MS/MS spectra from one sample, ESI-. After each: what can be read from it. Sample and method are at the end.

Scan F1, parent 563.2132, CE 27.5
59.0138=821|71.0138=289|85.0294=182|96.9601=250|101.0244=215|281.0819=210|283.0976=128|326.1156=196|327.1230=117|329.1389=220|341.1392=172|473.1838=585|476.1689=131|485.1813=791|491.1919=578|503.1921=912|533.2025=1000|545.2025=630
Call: Composition C28H35O12-; not identified further.

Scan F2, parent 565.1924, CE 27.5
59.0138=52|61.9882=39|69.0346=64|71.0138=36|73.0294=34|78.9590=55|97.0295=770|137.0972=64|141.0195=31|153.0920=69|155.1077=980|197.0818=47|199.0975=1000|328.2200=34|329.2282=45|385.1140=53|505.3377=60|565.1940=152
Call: Tentative composition C27H33O13-. Estimated probability 0.81.
Peak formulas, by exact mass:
565.1940 C27H33O13- (precursor)
385.1140 C17H21O10-
199.0975 C10H15O4-
197.0818 C10H13O4-
155.1077 C9H15O2-
153.0920 C9H13O2-
137.0972 C9H13O-
97.0295 C5H5O2-
69.0346 C4H5O-
59.0138 C2H3O2-

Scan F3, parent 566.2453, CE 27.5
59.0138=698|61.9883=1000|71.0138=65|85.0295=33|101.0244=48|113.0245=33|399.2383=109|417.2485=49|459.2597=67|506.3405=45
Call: Tentative composition C24H40NO14-. Estimated probability 0.51.
Peak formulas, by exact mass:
101.0244 C4H5O3-
71.0138 C3H3O2-
59.0138 C2H3O2-

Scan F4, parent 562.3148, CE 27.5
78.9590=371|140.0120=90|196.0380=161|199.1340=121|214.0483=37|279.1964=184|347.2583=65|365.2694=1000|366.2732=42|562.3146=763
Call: Ion C27H49NO9P-, likely [M-H]- of C27H50NO9P; structure open.

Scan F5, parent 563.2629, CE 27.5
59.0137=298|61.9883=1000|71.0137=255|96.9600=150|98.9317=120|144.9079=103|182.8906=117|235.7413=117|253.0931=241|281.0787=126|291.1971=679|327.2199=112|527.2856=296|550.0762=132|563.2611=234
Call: Low-mass fragments fit 71.0137 C3H3O2-, 59.0137 C2H3O2-. No confident formula. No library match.

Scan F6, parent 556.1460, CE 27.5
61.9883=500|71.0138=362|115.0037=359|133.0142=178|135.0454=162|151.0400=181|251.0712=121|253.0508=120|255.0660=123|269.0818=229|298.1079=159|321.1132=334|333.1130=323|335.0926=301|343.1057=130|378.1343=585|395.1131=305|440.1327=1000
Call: Tentative composition C27H26NO12-. Estimated probability 0.63.
Peak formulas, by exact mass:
378.1343 C19H22O8-•
335.0926 C20H15O5-
321.1132 C20H17O4-
269.0818 C16H13O4-
253.0508 C15H9O4-
251.0712 C16H11O3-
151.0400 C8H7O3-
135.0454 C8H7O2-
133.0142 C4H5O5-
115.0037 C4H3O4-
71.0138 C3H3O2-

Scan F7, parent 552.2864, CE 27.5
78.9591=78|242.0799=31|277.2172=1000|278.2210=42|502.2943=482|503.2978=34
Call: A weak lead: LPC 18:3, C26H48NO7P, [M+Cl]-. Estimated probability 0.60.
Peak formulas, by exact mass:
277.2172 C18H29O2-

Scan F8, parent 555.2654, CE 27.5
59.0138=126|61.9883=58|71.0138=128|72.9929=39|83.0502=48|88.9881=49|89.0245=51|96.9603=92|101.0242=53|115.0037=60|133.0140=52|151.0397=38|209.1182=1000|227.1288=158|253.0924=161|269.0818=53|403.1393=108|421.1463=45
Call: Low-mass fragments fit 115.0037 C4H3O4-, 101.0242 C4H5O3-, 89.0245 C3H5O3-, 71.0138 C3H3O2-, 59.0138 C2H3O2-. No confident formula. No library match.

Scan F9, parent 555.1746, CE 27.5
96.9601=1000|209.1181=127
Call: Tentative formulas, best first: C27H31N4O5S2-, score 0.21. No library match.

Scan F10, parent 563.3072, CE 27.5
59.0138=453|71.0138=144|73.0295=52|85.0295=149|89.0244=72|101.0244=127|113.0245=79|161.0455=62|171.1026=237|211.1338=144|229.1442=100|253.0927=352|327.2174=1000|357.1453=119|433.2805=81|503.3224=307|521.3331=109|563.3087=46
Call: Composition C27H47O12-; not identified further. Estimated probability 0.97.
Peak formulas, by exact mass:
563.3087 C27H47O12- (precursor)
253.0927 C9H17O8-
211.1338 C12H19O3-
171.1026 C9H15O3-
161.0455 C6H9O5-
113.0245 C5H5O3-
101.0244 C4H5O3-
89.0244 C3H5O3-
85.0295 C4H5O2-
73.0295 C3H5O2-
71.0138 C3H3O2-
59.0138 C2H3O2-

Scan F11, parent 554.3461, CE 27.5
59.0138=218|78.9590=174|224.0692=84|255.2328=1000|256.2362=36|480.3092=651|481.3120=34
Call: Probably LPC 16:0, C24H50NO7P, as [M+CH3COO]-. Estimated probability 0.76.
Peak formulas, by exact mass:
255.2328 C16H31O2-
224.0692 C7H15NO5P-
78.9590 O3P-
59.0138 C2H3O2-

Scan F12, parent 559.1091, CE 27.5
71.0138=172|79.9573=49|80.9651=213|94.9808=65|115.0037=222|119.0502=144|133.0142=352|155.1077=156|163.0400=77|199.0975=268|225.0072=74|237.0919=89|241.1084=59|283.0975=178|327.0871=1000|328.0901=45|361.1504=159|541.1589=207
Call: Tentative composition C26H23O14-.

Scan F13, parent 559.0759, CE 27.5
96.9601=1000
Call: Likely inorganic or metal-containing ion. Estimated probability 0.80.

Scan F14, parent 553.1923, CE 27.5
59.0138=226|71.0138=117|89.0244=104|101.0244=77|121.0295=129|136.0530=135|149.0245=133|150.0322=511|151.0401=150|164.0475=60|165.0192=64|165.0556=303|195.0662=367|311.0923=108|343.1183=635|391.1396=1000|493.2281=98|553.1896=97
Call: Ion C26H33O13-, likely [M-H]- of C26H34O13; structure open. Class: Lignan glycosides. Estimated probability 0.99.
Peak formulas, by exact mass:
553.1896 C26H33O13- (precursor)
195.0662 C10H11O4-
165.0556 C9H9O3-
165.0192 C8H5O4-
151.0401 C8H7O3-
150.0322 C8H6O3-•
149.0245 C8H5O3-
136.0530 C8H8O2-•
121.0295 C7H5O2-
101.0244 C4H5O3-
89.0244 C3H5O3-
71.0138 C3H3O2-
59.0138 C2H3O2-

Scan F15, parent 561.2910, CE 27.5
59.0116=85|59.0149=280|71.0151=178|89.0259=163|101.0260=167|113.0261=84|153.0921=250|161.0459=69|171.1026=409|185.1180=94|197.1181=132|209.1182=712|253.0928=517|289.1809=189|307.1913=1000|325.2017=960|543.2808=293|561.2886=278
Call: Composition C27H45O12-; not identified further.

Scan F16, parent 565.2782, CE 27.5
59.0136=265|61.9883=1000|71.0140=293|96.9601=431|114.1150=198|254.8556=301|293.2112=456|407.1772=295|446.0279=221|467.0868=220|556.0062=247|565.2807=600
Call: Low-mass fragments fit 71.0140 C3H3O2-, 59.0136 C2H3O2-. No confident formula. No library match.

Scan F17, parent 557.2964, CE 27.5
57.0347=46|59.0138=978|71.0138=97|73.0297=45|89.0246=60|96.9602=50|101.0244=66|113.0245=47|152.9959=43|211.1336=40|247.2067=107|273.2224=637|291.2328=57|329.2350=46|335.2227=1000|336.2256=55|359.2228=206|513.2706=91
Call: Ion C28H45O11-, likely [M+CH3COO]- of C26H42O9; structure open. Estimated probability 0.77.
Peak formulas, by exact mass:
513.2706 C26H41O10- loss of C2H4O
359.2228 C22H31O4-
329.2350 C18H33O5-
273.2224 C19H29O-
247.2067 C17H27O-
113.0245 C5H5O3-
101.0244 C4H5O3-
89.0246 C3H5O3-
73.0297 C3H5O2-
71.0138 C3H3O2-
59.0138 C2H3O2-
57.0347 C3H5O-

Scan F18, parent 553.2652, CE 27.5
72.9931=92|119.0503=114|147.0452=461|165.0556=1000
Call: Tentative composition C28H41O11-. Estimated probability 0.77.
Peak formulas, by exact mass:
165.0556 C9H9O3-
147.0452 C9H7O2-
119.0503 C8H7O-
72.9931 C2HO3-

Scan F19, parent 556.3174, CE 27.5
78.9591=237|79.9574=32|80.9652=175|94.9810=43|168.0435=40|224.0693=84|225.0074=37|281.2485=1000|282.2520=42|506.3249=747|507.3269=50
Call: A weak lead: LPC 18:1, C26H52NO7P, [M+Cl]-. Estimated probability 0.56.
Peak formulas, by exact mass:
281.2485 C18H33O2-

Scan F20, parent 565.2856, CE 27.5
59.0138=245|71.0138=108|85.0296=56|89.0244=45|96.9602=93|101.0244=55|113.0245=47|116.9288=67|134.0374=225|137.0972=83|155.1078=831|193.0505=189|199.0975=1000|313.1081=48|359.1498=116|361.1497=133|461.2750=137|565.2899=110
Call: Ion C26H45O13-, likely [M-H]- of C26H46O13; structure open. Estimated probability 0.85.
Peak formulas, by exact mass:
565.2899 C26H45O13- (precursor)
199.0975 C10H15O4-
193.0505 C10H9O4-
155.1078 C9H15O2-
137.0972 C9H13O-
134.0374 C8H6O2-•
113.0245 C5H5O3-
101.0244 C4H5O3-
89.0244 C3H5O3-
85.0296 C4H5O2-
71.0138 C3H3O2-
59.0138 C2H3O2-

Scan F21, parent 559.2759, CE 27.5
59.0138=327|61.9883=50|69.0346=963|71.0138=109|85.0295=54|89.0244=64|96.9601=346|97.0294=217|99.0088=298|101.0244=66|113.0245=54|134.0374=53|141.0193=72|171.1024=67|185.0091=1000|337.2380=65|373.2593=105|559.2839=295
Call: Ion C27H43O12-, likely [M-H]- of C27H44O12; structure open. Estimated probability 0.76.
Peak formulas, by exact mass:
559.2839 C27H43O12- (precursor)
185.0091 C7H5O6-
171.1024 C9H15O3-
141.0193 C6H5O4-
113.0245 C5H5O3-
101.0244 C4H5O3-
99.0088 C4H3O3-
97.0294 C5H5O2-
89.0244 C3H5O3-
85.0295 C4H5O2-
71.0138 C3H3O2-
69.0346 C4H5O-
59.0138 C2H3O2-

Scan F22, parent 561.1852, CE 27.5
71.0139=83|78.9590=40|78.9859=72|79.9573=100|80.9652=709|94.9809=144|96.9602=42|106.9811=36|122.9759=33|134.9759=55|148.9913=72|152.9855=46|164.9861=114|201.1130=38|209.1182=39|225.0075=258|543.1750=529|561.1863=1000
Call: Neutral losses: H2O to 543.1750. Low-mass fragments fit 71.0139 C3H3O2-. No confident formula. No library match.

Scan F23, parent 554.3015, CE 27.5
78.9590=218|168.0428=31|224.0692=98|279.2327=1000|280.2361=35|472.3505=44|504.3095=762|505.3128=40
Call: Tentative composition C26H50ClNO7P-.

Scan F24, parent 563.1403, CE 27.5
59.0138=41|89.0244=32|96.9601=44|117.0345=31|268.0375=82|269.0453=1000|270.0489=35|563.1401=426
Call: Tentatively Apiin, O=c1cc(-c2ccc(O)cc2)oc2cc(OC3OC(CO)C(O)C(O)C3OC3OCC(O)(CO)C3O)cc(O)c12 or a related isomer (C26H28O14, [M-H]-).

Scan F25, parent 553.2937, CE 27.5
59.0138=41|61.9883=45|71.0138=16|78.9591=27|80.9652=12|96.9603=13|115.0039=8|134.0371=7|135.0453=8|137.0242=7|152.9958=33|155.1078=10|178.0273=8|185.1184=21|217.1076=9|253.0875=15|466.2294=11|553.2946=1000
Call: Low-mass fragments fit 155.1078 C9H15O2-, 115.0039 C4H3O4-, 71.0138 C3H3O2-, 59.0138 C2H3O2-. No confident formula. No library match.

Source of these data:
Study organism: Boehmeria nivea
MS platform: Q Exactive
Data set: Reference metabolome of Boehmeria nivea, several tissues, redundant spectra removed
